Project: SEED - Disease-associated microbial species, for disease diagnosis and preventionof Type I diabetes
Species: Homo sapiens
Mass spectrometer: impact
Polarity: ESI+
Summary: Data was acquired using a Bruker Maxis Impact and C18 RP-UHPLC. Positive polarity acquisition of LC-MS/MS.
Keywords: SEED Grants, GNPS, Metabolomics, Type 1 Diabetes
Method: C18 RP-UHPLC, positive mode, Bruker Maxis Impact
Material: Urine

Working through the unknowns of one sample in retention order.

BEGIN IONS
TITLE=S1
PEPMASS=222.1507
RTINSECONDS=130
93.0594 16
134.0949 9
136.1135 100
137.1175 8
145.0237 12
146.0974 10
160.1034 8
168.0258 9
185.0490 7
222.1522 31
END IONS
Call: Ion formula probably C13H20NO2+.
Peaks: m/z 146.0974 C10H12N+ | m/z 136.1135 C9H14N+ | m/z 134.0949 C9H12N+

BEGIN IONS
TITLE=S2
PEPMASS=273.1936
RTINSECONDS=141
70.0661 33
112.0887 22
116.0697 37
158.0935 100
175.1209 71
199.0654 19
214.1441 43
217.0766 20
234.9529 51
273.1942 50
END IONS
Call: Likely formula C12H24N4O3 ([M+H]+, ion C12H25N4O3+). Likely class: Carboxylic acids and derivatives.
Peaks: m/z 273.1942 C12H25N4O3+ precursor | m/z 214.1441 C11H20NO3+ | m/z 158.0935 C6H12N3O2+ | m/z 116.0697 C5H10NO2+ | m/z 70.0661 C4H8N+
Ranked candidates for C12H24N4O3 [M+H]+: Arg-C6:0, CCCCCC(=O)NC(CCCNC(=N)N)C(=O)O (in silico) (0.11) | CC(C)CCC(=O)NC(CCCNC(=N)N)C(=O)O (in silico) (0.06) | CCCC(C)C(=O)NC(CCCNC(=N)N)C(=O)O (in silico) (0.03) | something else (0.80)

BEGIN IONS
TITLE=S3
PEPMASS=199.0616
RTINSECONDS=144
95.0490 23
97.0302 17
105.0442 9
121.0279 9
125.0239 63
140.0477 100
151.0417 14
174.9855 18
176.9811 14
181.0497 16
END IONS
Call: Tentatively Syringic acid, COc1cc(C(=O)O)cc(OC)c1O (C9H10O5, [M+H]+). Likely class: Benzene and substituted derivatives.
Peaks: m/z 181.0497 C9H9O4+ | m/z 125.0239 C6H5O3+ | m/z 121.0279 C7H5O2+ | m/z 97.0302 C5H5O2+ | m/z 95.0490 C6H7O+
Ranked candidates for C9H10O5 [M+H]+: Syringic acid, COc1cc(C(=O)O)cc(OC)c1O (0.70) | something else (0.30)

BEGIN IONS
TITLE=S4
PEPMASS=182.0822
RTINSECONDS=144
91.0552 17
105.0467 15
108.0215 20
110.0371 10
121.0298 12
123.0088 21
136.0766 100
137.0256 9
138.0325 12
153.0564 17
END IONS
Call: Likely formula C9H11NO3 ([M+H]+, ion C9H12NO3+).
Peaks: m/z 153.0564 C8H9O3+ | m/z 136.0766 C8H10NO+ | m/z 121.0298 C7H5O2+ | m/z 91.0552 C7H7+

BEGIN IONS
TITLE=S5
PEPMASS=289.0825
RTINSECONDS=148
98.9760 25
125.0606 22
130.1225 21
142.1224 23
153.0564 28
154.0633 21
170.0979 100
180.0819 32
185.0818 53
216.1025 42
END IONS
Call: Likely calcium adduct ion: CaC10H19NO6+.

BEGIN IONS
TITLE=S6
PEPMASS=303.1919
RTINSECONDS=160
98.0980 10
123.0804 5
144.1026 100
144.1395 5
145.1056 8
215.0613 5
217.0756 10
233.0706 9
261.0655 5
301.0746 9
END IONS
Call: Likely formula C14H26N2O5 ([M+H]+, ion C14H27N2O5+).
Peaks: m/z 144.1395 C8H18NO+ | m/z 144.1026 C7H14NO2+ | m/z 123.0804 C8H11O+ | m/z 98.0980 C6H12N+

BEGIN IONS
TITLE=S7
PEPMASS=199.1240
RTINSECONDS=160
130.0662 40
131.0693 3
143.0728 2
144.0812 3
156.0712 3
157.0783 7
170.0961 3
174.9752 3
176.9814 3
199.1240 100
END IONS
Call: Ion formula probably C13H15N2+.
Peaks: m/z 199.1240 C13H15N2+ precursor | m/z 170.0961 C12H12N+ | m/z 144.0812 C10H10N+ | m/z 130.0662 C9H8N+

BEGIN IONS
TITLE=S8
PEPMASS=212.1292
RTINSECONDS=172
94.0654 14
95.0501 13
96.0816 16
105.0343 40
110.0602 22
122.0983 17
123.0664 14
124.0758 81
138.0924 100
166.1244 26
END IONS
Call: Likely formula C11H17NO3 ([M+H]+, ion C11H18NO3+).
Peaks: m/z 166.1244 C10H16NO+ | m/z 138.0924 C8H12NO+ | m/z 124.0758 C7H10NO+ | m/z 122.0983 C8H12N+ | m/z 110.0602 C6H8NO+ | m/z 105.0343 C7H5O+ | m/z 96.0816 C6H10N+ | m/z 95.0501 C6H7O+ | m/z 94.0654 C6H8N+

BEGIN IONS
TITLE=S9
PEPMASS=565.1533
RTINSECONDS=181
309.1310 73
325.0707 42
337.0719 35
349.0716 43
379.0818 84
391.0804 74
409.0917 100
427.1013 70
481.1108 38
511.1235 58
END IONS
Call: The ion is C26H29O14+.
Peaks: m/z 511.1235 C26H23O11+ | m/z 481.1108 C25H21O10+ | m/z 427.1013 C22H19O9+ | m/z 337.0719 C19H13O6+ | m/z 325.0707 C18H13O6+

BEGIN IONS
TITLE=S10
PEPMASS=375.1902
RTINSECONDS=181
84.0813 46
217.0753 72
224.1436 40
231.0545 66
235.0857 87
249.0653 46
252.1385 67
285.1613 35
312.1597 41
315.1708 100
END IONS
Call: Likely formula C20H26N2O5 ([M+H]+, ion C20H27N2O5+). A better scan would help confirm this.
Peaks: m/z 315.1708 C18H23N2O3+ | m/z 312.1597 C19H22NO3+ | m/z 285.1613 C17H21N2O2+ | m/z 252.1385 C17H18NO+ | m/z 224.1436 C16H18N+ | m/z 84.0813 C5H10N+

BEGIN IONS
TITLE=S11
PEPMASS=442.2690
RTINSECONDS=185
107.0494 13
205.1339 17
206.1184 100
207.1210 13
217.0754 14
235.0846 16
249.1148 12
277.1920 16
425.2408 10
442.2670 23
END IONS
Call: Likely formula C25H35N3O4 ([M+H]+, ion C25H36N3O4+). A better scan would help confirm this.
Peaks: m/z 442.2670 C25H36N3O4+ precursor | m/z 425.2408 C25H33N2O4+ | m/z 235.0846 C15H11N2O+ | m/z 217.0754 C15H9N2+ | m/z 206.1184 C12H16NO2+ | m/z 205.1339 C12H17N2O+ | m/z 107.0494 C7H7O+
Ranked candidates for C25H35N3O4 [M+H]+: NCCCCN(CCCNC(=O)CCc1ccc(O)cc1)C(=O)CCc1ccc(O)cc1 (in silico) (0.09) | O=C(CCc1ccc(O)cc1)NCCCCNCCCNC(=O)CCc1ccc(O)cc1 (in silico) (0.04) | something else (0.87)

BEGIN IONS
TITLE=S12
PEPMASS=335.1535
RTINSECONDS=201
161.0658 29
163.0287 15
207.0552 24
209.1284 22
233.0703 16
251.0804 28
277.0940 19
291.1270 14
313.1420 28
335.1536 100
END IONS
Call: Likely metal adduct ion.

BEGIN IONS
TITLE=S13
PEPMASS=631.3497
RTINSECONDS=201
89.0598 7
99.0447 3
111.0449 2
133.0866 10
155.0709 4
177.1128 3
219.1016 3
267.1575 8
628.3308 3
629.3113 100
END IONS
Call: Ion formula probably C28H55O15+. A better scan would help confirm this. Some main peaks are unassigned, so the spectrum may be mixed.

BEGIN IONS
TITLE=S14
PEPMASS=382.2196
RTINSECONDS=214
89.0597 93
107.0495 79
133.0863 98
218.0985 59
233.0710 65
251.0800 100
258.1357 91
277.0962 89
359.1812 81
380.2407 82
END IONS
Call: Ion formula probably C18H33NNaO6+. Another ion of the same compound would help confirm this.

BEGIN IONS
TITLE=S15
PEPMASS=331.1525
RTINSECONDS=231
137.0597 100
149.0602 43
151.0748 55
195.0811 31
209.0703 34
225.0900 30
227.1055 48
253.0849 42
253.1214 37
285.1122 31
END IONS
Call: Likely formula C19H22O5 ([M+H]+, ion C19H23O5+).
Peaks: m/z 285.1122 C17H17O4+ | m/z 253.1214 C17H17O2+ | m/z 253.0849 C16H13O3+ | m/z 227.1055 C15H15O2+ | m/z 225.0900 C15H13O2+ | m/z 195.0811 C14H11O+ | m/z 151.0748 C9H11O2+ | m/z 149.0602 C9H9O2+ | m/z 137.0597 C8H9O2+
